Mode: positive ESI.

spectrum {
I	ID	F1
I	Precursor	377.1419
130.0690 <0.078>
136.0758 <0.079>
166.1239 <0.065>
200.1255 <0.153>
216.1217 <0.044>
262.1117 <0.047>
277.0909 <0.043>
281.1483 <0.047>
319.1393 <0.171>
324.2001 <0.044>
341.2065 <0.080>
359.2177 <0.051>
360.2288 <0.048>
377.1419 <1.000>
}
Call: Small ions: 136.0758 C8H10NO+. Possible markers: 136.0758 (tyrosine immonium). RT 2.3 min.

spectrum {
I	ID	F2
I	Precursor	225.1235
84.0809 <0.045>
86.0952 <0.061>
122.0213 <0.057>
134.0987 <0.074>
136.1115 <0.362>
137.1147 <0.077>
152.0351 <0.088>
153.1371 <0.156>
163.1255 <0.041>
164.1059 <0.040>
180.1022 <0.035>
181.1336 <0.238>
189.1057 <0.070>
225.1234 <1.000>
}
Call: The ion is C11H17N2O3+. A better scan would help confirm this. Confidence 0.92. RT 2.3 min.
Peak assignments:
84.0809 C5H10N+
136.1115 C9H14N+ loss of C2H3NO3
152.0351 C7H6NO3+ loss of C4H11N
180.1022 C10H14NO2+ loss of CH3NO
181.1336 C10H17N2O+ loss of CO2
225.1234 C11H17N2O3+ (precursor)

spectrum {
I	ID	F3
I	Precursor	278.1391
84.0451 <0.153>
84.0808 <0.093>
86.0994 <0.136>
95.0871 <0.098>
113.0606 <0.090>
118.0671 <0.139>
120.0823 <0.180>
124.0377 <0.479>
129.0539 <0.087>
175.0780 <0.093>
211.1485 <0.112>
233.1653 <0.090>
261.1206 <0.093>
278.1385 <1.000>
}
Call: The ion is C15H20NO4+. A better scan would help confirm this. RT 2.2 min.

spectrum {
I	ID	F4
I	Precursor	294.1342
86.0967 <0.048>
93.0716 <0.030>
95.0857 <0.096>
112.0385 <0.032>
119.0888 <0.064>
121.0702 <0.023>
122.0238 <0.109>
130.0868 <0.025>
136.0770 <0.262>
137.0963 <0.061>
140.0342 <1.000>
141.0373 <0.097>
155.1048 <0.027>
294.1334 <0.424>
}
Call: Ion C15H20NO5+, likely [M+H]+ of C15H19NO5; structure open. A better scan would help confirm this. Confidence 0.70. RT 2.2 min.
Peak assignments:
86.0967 C5H12N+
95.0857 C7H11+
122.0238 C6H4NO2+
137.0963 C9H13O+
140.0342 C6H6NO3+
294.1334 C15H20NO5+ (precursor)

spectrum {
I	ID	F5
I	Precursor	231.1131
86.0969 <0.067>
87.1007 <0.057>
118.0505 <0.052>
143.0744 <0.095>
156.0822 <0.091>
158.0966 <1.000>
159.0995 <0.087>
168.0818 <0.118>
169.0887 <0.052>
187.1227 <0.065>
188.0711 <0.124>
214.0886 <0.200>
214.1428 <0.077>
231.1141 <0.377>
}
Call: Ion C13H15N2O2+, likely [M+H]+ of C13H14N2O2; structure open. Confidence 0.85. RT 2.1 min.
Peak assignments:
158.0966 C11H12N+ loss of C2H3NO2
168.0818 C12H10N+ loss of CH5NO2
187.1227 C12H15N2+ loss of CO2
188.0711 C11H10NO2+ loss of C2H5N
231.1141 C13H15N2O2+ (precursor)
Possible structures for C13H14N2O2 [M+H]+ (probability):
Tetrahydroharman-3-carboxylic acid, CC1NC(C(=O)O)Cc2c1[nH]c1ccccc21, p=0.22
other, p=0.78

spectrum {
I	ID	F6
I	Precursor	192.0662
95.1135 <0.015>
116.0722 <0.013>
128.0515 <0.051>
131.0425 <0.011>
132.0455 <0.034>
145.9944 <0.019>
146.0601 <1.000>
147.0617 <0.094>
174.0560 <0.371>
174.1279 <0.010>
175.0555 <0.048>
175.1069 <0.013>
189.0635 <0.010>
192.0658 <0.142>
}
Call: [M+H]+ of C10H9NO3; best candidate, uncertain: (2-oxo-2,3-dihydro-1H-indol-3-yl)acetic acid, O=C(O)CC1C(O)=Nc2ccccc21. A better scan would help confirm this. Confidence 0.55. RT 2.3 min.
Peak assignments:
146.0601 C9H8NO+ loss of CH2O2
174.0560 C10H8NO2+ loss of H2O
192.0658 C10H10NO3+ (precursor)
Possible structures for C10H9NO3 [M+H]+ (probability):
(2-oxo-2,3-dihydro-1H-indol-3-yl)acetic acid, O=C(O)CC1C(O)=Nc2ccccc21, p=0.55
5-hydroxyindole-3-acetic acid, O=C(O)Cc1c[nH]c2ccc(O)cc12, p=0.04
other, p=0.41

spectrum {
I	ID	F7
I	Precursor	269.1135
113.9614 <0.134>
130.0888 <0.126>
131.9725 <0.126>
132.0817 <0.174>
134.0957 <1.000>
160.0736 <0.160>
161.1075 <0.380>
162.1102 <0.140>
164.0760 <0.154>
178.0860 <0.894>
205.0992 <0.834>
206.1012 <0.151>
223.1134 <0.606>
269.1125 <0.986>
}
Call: Best ion formula, uncertain: C12H17N2O5+. A better scan would help confirm this. RT 2.1 min.

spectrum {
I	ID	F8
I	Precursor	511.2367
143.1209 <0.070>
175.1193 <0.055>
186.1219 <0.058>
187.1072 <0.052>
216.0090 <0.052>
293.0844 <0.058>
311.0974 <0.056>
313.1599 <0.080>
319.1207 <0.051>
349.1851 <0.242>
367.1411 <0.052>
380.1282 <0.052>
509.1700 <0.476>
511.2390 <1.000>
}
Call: Best ion formula, uncertain: C20H40NaO13+. Another ion of the same compound would help confirm this. RT 2.2 min.

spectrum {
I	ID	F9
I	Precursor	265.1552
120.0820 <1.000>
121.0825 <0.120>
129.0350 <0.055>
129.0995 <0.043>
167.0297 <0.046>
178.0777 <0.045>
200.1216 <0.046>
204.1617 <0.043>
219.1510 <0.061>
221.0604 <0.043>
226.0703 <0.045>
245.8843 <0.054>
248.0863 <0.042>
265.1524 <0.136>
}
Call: Ion C14H21N2O3+, likely [M+H]+ of C14H20N2O3; structure open. Likely class: Carboxylic acids and derivatives. Confidence 0.84. RT 2.0 min.
Peak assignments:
120.0820 C8H10N+
265.1524 C14H21N2O3+ (precursor)
Possible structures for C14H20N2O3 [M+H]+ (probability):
Phenylalanylvaline, CC(C)C(NC(=O)C(N)Cc1ccccc1)C(=O)O, p=0.15
other, p=0.85

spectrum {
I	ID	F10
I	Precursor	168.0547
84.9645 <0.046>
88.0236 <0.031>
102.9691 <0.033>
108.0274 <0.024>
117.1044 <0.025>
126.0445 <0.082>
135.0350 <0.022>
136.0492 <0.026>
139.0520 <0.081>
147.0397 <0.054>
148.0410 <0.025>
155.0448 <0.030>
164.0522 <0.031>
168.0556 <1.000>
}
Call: Neutral losses: C2H2O to 126.0445. RT 2.1 min.

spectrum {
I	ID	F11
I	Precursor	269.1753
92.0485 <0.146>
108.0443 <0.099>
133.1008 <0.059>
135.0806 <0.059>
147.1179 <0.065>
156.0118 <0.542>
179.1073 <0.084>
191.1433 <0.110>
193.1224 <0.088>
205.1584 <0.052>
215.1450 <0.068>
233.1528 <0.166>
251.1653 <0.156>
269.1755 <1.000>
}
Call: Ion C15H25O4+, likely [M+H]+ of C15H24O4; structure open. RT 2.4 min.

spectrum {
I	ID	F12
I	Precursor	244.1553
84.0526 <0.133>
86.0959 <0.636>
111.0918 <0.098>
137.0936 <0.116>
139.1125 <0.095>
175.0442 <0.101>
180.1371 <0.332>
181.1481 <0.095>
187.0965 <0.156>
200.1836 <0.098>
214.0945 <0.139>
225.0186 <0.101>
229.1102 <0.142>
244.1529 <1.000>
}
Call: Small ions: 139.1125 C9H15O+, 111.0918 C6H11N2+. RT 2.0 min.

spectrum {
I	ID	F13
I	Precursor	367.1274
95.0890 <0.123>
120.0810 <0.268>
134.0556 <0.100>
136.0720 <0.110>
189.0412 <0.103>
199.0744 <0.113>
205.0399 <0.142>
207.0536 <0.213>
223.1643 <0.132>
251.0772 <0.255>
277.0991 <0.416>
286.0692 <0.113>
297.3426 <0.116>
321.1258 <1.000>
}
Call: Best ion formula, uncertain: C18H18F3N2O3+. A better scan would help confirm this. RT 2.0 min.

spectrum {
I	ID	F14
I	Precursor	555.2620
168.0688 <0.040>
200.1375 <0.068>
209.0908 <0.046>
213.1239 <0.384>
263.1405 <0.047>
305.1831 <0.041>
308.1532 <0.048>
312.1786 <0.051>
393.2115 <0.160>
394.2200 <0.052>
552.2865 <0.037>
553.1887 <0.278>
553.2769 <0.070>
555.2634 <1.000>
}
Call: Best ion formula, uncertain: C22H44NaO14+. Another ion of the same compound would help confirm this. RT 2.3 min.

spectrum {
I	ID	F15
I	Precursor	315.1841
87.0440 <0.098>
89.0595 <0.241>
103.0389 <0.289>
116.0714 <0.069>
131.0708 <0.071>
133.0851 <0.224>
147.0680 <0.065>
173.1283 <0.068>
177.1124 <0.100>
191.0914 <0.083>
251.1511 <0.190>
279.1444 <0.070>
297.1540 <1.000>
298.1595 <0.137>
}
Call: Reads as magnesium adduct ion (MgC15H31O3S+). Confidence 0.50. RT 2.1 min.

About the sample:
Organism: Homo sapiens
MS platform: maXis impact HD
Sample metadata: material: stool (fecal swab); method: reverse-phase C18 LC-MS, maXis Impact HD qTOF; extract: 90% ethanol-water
Study: American Gut Phase 1 - Metabolomics
